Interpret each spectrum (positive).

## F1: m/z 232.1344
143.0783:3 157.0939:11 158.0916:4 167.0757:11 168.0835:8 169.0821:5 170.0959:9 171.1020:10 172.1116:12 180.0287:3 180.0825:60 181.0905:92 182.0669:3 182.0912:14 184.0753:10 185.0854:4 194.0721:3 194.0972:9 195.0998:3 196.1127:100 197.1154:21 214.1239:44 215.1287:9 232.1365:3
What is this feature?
Precursor loses H2O to 214.1239, 2 H2O to 196.1127. Retention time: 2.7 min.

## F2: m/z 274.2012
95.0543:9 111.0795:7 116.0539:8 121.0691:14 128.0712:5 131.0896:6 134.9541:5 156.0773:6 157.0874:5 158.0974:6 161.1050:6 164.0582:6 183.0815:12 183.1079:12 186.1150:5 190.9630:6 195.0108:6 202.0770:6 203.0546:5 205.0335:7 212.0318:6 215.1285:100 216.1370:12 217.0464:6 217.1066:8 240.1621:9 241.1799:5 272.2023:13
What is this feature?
Precursor loses C3H9N to 215.1285. Ranked ion formulas (unconfirmed): C14H28NO4+, score 0.13. Retention time: 3.2 min.

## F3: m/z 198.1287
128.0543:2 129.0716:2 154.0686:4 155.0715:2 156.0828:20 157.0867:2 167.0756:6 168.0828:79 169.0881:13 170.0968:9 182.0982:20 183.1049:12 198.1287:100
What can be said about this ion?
Precursor loses C2H4 to 170.0968, C3H6 to 156.0828. By mass alone: 170.0968 C12H12N+. Ranked ion formulas (unconfirmed): C11H20NS+, score 0.12. Retention time: 3.2 min.

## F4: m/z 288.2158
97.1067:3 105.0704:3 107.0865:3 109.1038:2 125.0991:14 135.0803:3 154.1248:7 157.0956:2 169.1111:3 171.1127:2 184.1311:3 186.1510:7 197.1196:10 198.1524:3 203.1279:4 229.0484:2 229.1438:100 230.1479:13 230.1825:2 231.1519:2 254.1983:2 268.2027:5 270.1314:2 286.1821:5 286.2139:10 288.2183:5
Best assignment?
Precursor loses C3H9N to 229.1438. Ranked ion formulas (unconfirmed): C15H30NO4+, score 0.27. Retention time: 3.9 min.

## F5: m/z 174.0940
95.0896:5 105.0391:3 117.0621:3 118.0535:4 128.0503:13 129.0685:6 130.0267:3 130.0666:7 131.0765:5 132.0821:5 135.0534:3 141.0253:3 145.0708:4 146.0619:7 [C6H12NOS+] 146.1074:4 154.0679:35 155.0400:4 155.0769:18 156.0845:100 [C8H14NS+] 157.0850:13 158.0626:5 [C7H12NOS+] 159.0709:13 160.0733:5 161.1272:6 172.0822:5 174.0948:27 [C8H16NOS+ (precursor)]
Which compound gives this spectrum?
Likely formula C8H15NOS ([M+H]+, ion C8H16NOS+). Estimated probability 0.83. Retention time: 4.0 min.

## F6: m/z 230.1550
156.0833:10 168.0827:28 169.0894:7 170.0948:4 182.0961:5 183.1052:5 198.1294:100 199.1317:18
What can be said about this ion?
Precursor loses CH4O to 198.1294. Ranked ion formulas (unconfirmed): C12H24NOS+, score 0.10. Retention time: 4.1 min.

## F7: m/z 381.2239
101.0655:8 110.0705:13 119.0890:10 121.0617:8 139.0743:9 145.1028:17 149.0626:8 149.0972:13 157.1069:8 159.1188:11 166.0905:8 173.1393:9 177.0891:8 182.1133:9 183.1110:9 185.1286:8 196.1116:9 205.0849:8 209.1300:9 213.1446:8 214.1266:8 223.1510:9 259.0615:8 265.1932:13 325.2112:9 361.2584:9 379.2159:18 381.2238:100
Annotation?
Ion formula probably C21H33O6+. This ion alone may not settle the call. Retention time: 4.2 min.

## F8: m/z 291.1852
158.0894:2 171.0928:3 [C11H11N2+] 172.0974:1 173.0728:2 184.1143:1 185.1095:3 233.1095:1 246.1214:1 247.1240:4 [C17H15N2+] 248.1263:2 249.1328:1 260.2011:1 261.1385:19 [C18H17N2+] 262.1440:5 263.1438:1 275.1096:1 275.1556:3 [C19H19N2+] 276.1583:1 291.1848:100 [C20H23N2+ (precursor)]
What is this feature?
Ion formula probably C20H23N2+. Estimated probability 0.75. Retention time: 4.7 min.

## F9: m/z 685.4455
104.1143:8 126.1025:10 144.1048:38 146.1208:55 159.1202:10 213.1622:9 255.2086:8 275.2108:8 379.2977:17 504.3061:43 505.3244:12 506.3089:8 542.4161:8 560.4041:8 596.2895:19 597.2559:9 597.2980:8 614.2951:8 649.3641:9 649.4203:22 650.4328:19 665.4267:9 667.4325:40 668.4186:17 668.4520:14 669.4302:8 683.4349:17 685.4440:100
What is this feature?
Precursor loses NH3 to 668.4186, H2O to 667.4325. Retention time: 4.8 min.

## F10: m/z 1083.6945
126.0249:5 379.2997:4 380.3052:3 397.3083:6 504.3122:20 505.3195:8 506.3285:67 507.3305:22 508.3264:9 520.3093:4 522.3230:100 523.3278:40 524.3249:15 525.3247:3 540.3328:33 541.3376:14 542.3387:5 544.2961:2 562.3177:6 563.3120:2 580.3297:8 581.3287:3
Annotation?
Ion formula C58H103N2O12S2+; adduct and structure open. A better scan would help confirm this. Some main peaks are unassigned, so the spectrum may be mixed. Retention time: 4.9 min.

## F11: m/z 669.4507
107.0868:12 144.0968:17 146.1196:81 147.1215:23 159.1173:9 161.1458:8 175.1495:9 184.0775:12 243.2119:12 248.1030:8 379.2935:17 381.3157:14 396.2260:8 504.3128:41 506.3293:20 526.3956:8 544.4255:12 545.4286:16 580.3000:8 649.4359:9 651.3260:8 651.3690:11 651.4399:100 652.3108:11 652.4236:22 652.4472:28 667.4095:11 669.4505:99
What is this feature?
Precursor loses NH3 to 652.4236, H2O to 651.4399. By mass alone: 159.1173 C12H15+, 107.0868 C8H11+. Retention time: 5.2 min.

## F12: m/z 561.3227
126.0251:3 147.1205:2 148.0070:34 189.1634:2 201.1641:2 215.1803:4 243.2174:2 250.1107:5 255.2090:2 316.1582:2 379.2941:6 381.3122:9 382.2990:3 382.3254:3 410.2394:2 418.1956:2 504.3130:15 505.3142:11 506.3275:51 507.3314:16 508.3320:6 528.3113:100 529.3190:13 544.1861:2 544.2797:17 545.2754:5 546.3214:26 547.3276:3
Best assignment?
Ion formula probably C33H46NaO6+. This ion alone may not settle the call. Some main peaks are unassigned, so the spectrum may be mixed. Retention time: 5.3 min.

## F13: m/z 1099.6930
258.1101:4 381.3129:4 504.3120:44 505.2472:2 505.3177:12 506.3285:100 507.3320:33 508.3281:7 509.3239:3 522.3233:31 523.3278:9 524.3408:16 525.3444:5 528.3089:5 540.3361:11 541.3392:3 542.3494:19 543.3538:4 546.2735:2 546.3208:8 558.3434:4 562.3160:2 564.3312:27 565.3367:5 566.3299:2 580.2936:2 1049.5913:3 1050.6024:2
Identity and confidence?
Ion formula probably C54H105N2O16P2+. This ion alone may not settle the call. Retention time: 5.4 min.

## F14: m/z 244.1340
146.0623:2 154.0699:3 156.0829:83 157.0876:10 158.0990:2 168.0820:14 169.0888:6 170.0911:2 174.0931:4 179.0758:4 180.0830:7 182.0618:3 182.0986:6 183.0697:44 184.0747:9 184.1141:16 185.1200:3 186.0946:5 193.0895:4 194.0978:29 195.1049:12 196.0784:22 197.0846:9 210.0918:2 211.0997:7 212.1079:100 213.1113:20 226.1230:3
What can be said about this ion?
Reads as calcium adduct ion (CaC14H22N+). Estimated probability 0.70. Retention time: 5.5 min.

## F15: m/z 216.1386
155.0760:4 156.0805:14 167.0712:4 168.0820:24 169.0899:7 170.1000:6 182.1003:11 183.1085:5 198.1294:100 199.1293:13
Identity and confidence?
Precursor loses H2O to 198.1294. By mass alone: 156.0805 C11H10N+. Retention time: 5.5 min.

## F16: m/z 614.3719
109.1020:11 [C8H13+] 121.1046:12 126.0271:23 135.1221:15 147.1219:14 149.1342:14 159.1194:15 [C9H19S+] 161.1340:11 [C9H21S+] 173.1301:13 175.1492:14 [C13H19+] 184.0753:13 [C12H10NO+] 187.1425:12 189.1661:12 [C11H25S+] 201.1647:14 [C15H21+] 215.1812:22 [C13H27S+] 222.0833:9 229.1965:10 245.1869:10 250.1102:14 [C10H20NO4S+] 255.2078:11 271.2063:9 290.1411:10 [C13H24NO4S+] 316.1620:11 381.3120:45 [C27H41O+] 382.3164:13 506.3318:100 [C29H48NO4S+] 507.3364:28 508.3239:13 [C28H46NO7+]
What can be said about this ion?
Ion formula probably C32H56NO8S+. Estimated probability 0.59. Retention time: 5.8 min.

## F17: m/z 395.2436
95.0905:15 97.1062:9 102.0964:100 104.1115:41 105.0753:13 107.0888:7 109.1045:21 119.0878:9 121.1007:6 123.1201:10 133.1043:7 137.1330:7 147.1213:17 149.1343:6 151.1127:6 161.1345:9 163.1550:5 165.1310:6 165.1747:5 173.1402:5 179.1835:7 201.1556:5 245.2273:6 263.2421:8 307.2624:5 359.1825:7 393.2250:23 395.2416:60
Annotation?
By mass alone: 163.1550 C6H19N4O+, 151.1127 C10H15O+, 137.1330 C10H17+. Retention time: 5.9 min.

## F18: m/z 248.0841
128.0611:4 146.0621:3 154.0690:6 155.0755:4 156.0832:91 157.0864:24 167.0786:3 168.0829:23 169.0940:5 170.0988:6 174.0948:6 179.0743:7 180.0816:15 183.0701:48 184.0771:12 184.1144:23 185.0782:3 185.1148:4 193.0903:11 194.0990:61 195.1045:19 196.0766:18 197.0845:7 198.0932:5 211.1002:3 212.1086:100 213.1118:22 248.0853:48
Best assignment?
Ion formula probably C14H15ClNO+. Some main peaks are unassigned, so the spectrum may be mixed. Retention time: 6.3 min.

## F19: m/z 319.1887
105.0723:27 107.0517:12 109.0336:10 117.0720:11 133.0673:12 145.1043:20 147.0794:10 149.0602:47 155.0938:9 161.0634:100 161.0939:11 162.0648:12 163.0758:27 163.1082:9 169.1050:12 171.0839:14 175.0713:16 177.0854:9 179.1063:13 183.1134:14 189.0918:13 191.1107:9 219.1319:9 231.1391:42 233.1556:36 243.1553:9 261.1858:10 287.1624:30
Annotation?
Likely formula C19H26O4 ([M+H]+, ion C19H27O4+). Some main peaks are unassigned, so the spectrum may be mixed. Retention time: 6.4 min.

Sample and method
Source given for the study: animalia
Mass spectrometer: maXis
Preparation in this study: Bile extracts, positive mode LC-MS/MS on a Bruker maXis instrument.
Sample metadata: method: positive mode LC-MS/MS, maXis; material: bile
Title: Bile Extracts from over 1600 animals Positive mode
